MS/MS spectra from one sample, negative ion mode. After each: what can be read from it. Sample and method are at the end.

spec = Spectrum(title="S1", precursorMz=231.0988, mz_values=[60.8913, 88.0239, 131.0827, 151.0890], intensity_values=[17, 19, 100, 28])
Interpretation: [M-H]- of C9H16N2O5; best candidate, uncertain: N2-Succinyl-ornithine, NCCCC(NC(=O)CCC(=O)O)C(=O)O. Class: Carboxylic acids and derivatives. tR 12.5 min. Energy setting: 77.
Structure candidates for C9H16N2O5 [M-H]-, most likely first: N2-Succinyl-ornithine, NCCCC(NC(=O)CCC(=O)O)C(=O)O, p=0.56; N-(3-carboxypropyl)glutamine, NC(=O)CCC(NCCCC(=O)O)C(=O)O, p=0.03; something else, p=0.41
Annotated peaks: 131.0827: C5H11N2O2-

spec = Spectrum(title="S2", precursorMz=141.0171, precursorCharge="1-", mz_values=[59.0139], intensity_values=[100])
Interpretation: Best ion formula, uncertain: C4H6NaO4-. This ion alone may not settle the call. tR 12.5 min. Energy setting: 77.
Annotated peaks: 59.0139: C2H3O2-

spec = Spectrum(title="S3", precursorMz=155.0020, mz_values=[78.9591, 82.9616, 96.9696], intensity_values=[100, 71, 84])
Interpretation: Likely inorganic or metal-containing ion. tR 12.5 min. Energy setting: 77.

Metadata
MS platform: Thermo Orbitrap Exploris 240
Preparation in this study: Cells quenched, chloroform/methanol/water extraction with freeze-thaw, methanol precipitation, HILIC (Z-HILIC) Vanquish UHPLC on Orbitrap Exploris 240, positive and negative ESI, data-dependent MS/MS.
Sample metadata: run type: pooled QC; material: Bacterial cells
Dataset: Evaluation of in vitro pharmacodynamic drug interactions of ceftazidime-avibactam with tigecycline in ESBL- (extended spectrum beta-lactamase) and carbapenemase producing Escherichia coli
